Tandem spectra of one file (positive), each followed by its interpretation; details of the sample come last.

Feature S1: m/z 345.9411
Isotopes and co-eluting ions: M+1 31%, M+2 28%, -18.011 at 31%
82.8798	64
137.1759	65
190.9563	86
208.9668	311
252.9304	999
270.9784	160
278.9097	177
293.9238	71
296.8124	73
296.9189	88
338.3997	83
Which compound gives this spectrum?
Reads as inorganic or metal-containing ion. (p = 0.80). RT 1408 s. CE 35.

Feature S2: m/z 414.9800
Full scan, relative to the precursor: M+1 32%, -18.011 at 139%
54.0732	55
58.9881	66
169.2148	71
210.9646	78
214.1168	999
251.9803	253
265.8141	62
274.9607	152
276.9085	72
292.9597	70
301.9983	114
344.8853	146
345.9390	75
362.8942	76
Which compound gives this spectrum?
Reads as inorganic or metal-containing ion. (p = 0.65). RT 1409 s. CE 35.

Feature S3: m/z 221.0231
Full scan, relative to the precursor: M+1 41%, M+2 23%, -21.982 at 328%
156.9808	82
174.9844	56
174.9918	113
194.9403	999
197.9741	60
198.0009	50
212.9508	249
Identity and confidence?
Reads as inorganic or metal-containing ion. (p = 0.80). RT 1412 s. CE 35.

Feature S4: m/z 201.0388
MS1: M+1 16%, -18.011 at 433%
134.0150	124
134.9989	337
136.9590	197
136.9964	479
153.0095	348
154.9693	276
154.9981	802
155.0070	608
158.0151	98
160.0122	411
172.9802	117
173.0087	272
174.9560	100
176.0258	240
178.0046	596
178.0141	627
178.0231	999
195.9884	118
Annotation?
Losses from the precursor: C2H4 to 173.0087, C2H6O to 154.9981. Small ions: 173.0087 C6H5O6+. RT 1414 s. CE 35.

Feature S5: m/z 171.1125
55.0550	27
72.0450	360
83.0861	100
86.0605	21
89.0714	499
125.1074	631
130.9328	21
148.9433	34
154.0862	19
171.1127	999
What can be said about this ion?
Ion C8H15N2O2+, likely [M+H]+ of C8H14N2O2; structure open. Likely class: Carboxylic acids and derivatives. (p = 0.82) The spectrum may be mixed. RT 1416 s. CE 35.
Fragment ions: m/z 55.0550 C4H7+ | m/z 72.0450 C3H6NO+ (C5H9NO lost) | m/z 83.0861 C6H11+ (C2H4N2O2 lost) | m/z 89.0714 C3H9N2O+ (C5H6O lost) | m/z 125.1074 C7H13N2+ (CH2O2 lost) | m/z 171.1127 C8H15N2O2+ precursor

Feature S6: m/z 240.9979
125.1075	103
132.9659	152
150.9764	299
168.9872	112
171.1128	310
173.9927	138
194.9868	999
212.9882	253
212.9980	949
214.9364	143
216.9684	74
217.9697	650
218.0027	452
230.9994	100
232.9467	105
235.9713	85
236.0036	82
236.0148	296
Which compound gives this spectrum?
Unassigned. RT 1416 s. CE 35.

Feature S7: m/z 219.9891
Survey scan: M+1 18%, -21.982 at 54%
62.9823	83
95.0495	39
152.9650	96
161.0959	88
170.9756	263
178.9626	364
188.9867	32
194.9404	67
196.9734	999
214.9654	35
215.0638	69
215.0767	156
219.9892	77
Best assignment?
Reads as inorganic or metal-containing ion. (p = 0.80). RT 1418 s. CE 35.

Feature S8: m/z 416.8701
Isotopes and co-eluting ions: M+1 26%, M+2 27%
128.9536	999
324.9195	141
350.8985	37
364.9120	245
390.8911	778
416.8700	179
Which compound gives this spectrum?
Reads as inorganic or metal-containing ion. (p = 0.80). RT 1423 s. CE 35.

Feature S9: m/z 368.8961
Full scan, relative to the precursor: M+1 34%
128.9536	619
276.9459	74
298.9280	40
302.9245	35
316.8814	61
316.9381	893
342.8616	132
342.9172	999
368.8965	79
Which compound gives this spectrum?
Reads as inorganic or metal-containing ion. (p = 0.80). RT 1424 s. CE 35.

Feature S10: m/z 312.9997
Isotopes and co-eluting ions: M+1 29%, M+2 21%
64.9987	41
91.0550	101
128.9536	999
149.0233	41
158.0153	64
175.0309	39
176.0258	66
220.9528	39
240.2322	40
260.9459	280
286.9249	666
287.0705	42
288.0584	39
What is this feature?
Reads as inorganic or metal-containing ion. (p = 0.80). RT 1425 s. CE 35.

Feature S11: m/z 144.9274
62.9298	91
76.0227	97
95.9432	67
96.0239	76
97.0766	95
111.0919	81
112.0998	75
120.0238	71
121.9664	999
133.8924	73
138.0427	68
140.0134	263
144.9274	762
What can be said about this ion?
No annotation. The spectrum may be mixed. RT 1426 s. CE 35.

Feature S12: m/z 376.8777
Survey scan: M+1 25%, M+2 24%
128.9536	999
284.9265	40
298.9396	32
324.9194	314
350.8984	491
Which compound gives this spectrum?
Reads as inorganic or metal-containing ion. (p = 0.80). RT 1427 s. CE 35.

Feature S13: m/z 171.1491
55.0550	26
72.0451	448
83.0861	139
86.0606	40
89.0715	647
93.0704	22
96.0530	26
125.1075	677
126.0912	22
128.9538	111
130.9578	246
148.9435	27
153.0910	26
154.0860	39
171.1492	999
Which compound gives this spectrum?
Tentatively 3-Cyclohexyl-1,1-dimethylurea, CN(C)C(=O)NC1CCCCC1 (C9H18N2O, [M+H]+). (p = 0.65). RT 1428 s. CE 35.
Candidates for C9H18N2O [M+H]+, with the chance of each: 3-Cyclohexyl-1,1-dimethylurea, CN(C)C(=O)NC1CCCCC1 0.65 | other 0.35
Fragment ions: m/z 72.0451 C3H6NO+ (C6H13N lost) | m/z 83.0861 C6H11+ (C3H8N2O lost) | m/z 86.0606 C4H8NO+ (C5H11N lost) | m/z 89.0715 C3H9N2O+ (C6H10 lost) | m/z 125.1075 C7H13N2+ (C2H6O lost) | m/z 171.1492 C9H19N2O+ precursor

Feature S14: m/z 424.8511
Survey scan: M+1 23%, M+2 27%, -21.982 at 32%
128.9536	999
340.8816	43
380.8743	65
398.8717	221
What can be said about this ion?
Reads as inorganic or metal-containing ion. (p = 0.80). RT 1428 s. CE 35.

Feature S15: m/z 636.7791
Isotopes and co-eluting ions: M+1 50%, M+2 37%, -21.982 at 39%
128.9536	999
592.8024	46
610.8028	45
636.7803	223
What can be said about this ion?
Reads as inorganic or metal-containing ion. (p = 0.80). RT 1429 s. CE 35.

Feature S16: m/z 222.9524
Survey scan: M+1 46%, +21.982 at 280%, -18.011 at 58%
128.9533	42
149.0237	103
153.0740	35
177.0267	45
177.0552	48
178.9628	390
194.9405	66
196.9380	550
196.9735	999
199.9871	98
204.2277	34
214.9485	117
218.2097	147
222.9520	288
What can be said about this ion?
Reads as inorganic or metal-containing ion. (p = 0.80). RT 1434 s. CE 35.

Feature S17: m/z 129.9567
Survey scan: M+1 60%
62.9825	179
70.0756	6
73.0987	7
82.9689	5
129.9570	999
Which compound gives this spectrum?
Reads as inorganic or metal-containing ion. (p = 0.65). RT 1439 s. CE 35.

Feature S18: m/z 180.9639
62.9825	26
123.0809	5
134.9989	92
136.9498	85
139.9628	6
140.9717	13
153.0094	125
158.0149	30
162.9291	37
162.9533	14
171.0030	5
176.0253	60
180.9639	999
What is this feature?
Reads as inorganic or metal-containing ion. A better scan would help confirm this. (p = 0.78). RT 1439 s. CE 35.

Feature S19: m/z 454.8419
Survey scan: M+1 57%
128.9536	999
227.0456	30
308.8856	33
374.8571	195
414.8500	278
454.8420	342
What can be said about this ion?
Reads as inorganic or metal-containing ion. (p = 0.80). RT 1440 s. CE 35.

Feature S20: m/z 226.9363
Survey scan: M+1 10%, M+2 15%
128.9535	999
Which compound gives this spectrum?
Reads as inorganic or metal-containing ion. A better scan would help confirm this. (p = 0.78). RT 1443 s. CE 35.

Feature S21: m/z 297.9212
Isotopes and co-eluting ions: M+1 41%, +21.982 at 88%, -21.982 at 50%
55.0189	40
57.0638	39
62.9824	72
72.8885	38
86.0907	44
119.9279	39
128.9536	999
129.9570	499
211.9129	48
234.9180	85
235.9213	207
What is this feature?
Reads as inorganic or metal-containing ion. (p = 0.80). RT 1445 s. CE 35.

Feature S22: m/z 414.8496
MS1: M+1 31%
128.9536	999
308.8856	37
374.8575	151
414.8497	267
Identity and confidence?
Reads as inorganic or metal-containing ion. (p = 0.65). RT 1449 s. CE 35.

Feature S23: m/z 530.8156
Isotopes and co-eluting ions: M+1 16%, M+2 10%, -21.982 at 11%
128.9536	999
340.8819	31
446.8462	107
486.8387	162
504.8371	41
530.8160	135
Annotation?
Reads as inorganic or metal-containing ion. (p = 0.80). RT 1452 s. CE 35.

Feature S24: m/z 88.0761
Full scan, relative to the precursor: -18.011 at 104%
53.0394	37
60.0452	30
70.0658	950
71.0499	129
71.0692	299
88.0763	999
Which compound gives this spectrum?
Losses from the precursor: NH3 to 71.0499, H2O to 70.0658. RT 1454 s. CE 35.

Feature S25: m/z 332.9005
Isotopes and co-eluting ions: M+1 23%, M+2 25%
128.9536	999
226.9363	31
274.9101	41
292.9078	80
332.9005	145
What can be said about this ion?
Reads as inorganic or metal-containing ion. (p = 0.80). RT 1455 s. CE 35.

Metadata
Instrument: Q Exactive
Study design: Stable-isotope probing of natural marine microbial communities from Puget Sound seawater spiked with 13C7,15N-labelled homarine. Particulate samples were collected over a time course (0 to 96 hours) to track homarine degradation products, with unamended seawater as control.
Method: HILIC positive mode DDA
Run type: pooled QC
Sample: material: Marine particulate matter; chromatography: HILIC; SeQuant ZIC- pHILIC (150 x 2.1mm,5um)
Dataset: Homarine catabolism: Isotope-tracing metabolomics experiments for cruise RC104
